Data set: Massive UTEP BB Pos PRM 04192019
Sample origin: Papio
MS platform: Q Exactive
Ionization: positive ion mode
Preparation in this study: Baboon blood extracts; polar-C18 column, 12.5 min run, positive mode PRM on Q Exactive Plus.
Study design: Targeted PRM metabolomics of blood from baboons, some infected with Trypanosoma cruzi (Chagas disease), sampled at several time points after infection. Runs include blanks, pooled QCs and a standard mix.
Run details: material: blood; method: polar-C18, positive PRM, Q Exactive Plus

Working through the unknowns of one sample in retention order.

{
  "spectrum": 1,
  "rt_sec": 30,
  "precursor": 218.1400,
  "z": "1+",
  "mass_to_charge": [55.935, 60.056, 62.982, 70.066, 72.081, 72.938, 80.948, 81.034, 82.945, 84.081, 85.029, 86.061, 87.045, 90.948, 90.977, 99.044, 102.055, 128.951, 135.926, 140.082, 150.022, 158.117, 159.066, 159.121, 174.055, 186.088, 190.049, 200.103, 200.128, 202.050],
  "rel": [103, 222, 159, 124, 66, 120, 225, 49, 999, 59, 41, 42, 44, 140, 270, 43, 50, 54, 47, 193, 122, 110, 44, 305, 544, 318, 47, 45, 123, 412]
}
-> The ion is C10H20NO4+. This scan alone may not settle the call. Much of the strong signal is not assigned to this ion.

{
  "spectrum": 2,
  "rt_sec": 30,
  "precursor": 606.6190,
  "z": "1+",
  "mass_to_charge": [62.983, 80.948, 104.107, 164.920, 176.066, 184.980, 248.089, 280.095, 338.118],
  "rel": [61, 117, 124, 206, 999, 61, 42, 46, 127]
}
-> Likely inorganic or metal-containing ion. This scan alone may not settle the call. Estimated probability 0.78.

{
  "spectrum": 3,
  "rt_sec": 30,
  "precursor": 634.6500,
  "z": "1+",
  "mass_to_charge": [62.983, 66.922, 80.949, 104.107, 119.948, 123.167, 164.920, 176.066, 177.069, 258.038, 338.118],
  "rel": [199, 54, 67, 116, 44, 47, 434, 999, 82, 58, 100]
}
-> Likely inorganic or metal-containing ion. This scan alone may not settle the call. Estimated probability 0.78.

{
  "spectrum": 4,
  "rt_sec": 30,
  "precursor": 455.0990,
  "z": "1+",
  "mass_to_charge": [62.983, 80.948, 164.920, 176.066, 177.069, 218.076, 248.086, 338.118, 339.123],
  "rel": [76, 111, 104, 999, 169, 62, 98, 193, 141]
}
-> Likely inorganic or metal-containing ion. This scan alone may not settle the call. Estimated probability 0.78.

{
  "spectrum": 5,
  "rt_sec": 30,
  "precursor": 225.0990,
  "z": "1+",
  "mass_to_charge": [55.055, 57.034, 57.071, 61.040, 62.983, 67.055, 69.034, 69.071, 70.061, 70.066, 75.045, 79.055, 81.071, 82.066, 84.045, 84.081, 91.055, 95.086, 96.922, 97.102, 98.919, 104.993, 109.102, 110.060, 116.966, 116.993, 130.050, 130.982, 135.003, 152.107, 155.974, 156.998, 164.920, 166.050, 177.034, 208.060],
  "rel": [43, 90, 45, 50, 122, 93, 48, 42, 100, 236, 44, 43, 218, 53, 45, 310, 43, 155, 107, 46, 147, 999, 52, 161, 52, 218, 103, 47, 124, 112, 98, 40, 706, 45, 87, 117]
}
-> Likely inorganic or metal-containing ion. This scan alone may not settle the call. Estimated probability 0.78.

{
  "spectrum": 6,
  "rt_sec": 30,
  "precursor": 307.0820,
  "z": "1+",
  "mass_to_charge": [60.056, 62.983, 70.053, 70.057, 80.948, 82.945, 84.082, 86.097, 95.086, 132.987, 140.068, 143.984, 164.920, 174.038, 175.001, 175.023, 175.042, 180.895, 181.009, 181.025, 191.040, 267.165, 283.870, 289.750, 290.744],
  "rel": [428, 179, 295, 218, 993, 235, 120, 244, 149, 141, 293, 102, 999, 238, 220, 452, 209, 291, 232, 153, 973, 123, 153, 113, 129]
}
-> Mass differences fit C5H8O4 to 175.042. Low-mass fragments fit 95.086 C7H11+, 86.097 C5H12N+, 84.082 C5H10N+.

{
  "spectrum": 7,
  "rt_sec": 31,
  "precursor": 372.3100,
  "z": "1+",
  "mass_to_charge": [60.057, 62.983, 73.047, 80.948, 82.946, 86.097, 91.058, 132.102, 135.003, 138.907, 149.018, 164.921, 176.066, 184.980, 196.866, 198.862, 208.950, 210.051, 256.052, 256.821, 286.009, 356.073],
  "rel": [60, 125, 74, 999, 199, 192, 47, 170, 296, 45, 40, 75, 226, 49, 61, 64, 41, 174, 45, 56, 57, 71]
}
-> Ion formula probably C21H42NO4+. Much of the strong signal is not assigned to this ion.

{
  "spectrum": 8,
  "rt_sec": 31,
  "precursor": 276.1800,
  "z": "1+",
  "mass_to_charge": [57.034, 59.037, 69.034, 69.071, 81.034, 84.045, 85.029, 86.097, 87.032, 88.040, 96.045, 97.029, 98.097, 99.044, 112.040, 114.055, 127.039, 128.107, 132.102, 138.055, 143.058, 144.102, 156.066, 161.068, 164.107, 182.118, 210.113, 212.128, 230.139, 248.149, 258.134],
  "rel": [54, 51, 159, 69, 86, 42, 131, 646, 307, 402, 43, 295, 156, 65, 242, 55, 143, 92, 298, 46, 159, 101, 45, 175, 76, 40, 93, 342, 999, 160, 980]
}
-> Likely inorganic or metal-containing ion. This scan alone may not settle the call. Estimated probability 0.78.

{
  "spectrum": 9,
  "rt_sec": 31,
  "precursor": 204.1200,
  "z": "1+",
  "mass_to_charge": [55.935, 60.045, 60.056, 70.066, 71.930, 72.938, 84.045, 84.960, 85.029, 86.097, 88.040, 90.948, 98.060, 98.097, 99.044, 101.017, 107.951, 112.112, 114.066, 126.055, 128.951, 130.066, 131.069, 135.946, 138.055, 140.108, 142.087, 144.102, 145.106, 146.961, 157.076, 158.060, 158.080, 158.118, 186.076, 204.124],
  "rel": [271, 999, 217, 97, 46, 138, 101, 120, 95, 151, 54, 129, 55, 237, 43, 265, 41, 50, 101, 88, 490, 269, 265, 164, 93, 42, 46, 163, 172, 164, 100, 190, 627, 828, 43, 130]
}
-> Likely inorganic or metal-containing ion. This scan alone may not settle the call. Estimated probability 0.78.

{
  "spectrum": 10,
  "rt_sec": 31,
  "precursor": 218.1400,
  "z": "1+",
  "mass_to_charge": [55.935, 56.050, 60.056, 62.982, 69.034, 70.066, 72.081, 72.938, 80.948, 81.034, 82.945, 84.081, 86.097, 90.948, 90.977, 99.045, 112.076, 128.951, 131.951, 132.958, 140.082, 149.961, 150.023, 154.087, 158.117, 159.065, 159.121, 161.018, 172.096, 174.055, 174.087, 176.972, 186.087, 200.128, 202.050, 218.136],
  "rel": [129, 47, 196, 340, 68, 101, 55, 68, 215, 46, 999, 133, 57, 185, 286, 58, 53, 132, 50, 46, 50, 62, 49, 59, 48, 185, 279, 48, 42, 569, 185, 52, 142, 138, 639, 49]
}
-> The ion is C10H20NO4+. This scan alone may not settle the call. Much of the strong signal is not assigned to this ion.

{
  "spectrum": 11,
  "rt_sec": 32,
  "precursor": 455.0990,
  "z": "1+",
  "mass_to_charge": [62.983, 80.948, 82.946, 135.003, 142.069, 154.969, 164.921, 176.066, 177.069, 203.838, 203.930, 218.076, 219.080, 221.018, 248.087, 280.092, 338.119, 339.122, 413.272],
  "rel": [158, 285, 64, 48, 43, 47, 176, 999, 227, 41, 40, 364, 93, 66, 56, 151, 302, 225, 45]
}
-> Likely inorganic or metal-containing ion. This scan alone may not settle the call. Estimated probability 0.78.

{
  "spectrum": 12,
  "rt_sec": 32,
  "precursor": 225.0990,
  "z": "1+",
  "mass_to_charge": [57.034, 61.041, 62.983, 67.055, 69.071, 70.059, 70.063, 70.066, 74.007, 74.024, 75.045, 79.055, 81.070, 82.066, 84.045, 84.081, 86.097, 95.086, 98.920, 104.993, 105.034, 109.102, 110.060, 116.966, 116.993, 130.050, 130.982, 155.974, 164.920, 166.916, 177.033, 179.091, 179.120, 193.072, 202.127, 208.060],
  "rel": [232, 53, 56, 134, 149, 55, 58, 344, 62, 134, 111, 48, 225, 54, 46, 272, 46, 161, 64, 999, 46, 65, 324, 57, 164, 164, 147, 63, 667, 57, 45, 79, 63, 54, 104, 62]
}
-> Likely inorganic or metal-containing ion. This scan alone may not settle the call. Estimated probability 0.78.

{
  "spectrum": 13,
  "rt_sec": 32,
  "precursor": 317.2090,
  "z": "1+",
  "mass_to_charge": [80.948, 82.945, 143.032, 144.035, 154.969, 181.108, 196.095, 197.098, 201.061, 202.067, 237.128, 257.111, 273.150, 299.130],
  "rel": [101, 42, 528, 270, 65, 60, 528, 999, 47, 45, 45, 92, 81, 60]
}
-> Ion formula probably C15H29N2O5+. This scan alone may not settle the call. Much of the strong signal is not assigned to this ion.

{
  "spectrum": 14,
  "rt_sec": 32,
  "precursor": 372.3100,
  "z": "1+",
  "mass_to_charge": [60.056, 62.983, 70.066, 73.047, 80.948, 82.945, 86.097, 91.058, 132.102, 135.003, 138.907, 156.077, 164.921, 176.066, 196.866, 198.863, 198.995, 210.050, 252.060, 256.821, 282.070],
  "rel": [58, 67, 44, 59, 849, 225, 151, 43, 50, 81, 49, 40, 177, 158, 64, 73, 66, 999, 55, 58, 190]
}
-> The ion is C21H42NO4+. This scan alone may not settle the call. Much of the strong signal is not assigned to this ion.

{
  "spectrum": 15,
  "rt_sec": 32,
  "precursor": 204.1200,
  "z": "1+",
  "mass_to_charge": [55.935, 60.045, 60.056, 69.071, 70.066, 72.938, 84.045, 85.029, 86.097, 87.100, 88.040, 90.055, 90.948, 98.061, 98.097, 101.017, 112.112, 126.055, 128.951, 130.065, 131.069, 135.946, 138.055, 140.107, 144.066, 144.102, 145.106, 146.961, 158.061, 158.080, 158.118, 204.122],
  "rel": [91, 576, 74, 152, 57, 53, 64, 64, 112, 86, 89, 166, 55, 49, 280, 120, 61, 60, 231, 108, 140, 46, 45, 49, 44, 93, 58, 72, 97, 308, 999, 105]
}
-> Likely inorganic or metal-containing ion. This scan alone may not settle the call. Estimated probability 0.78.

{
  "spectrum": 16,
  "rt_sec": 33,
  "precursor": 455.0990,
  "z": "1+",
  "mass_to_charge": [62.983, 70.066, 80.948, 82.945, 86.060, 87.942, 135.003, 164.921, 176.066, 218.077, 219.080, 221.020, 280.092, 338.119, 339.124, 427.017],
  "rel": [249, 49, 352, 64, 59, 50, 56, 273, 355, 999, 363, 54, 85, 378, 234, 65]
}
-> Likely inorganic or metal-containing ion. This scan alone may not settle the call. Estimated probability 0.78.
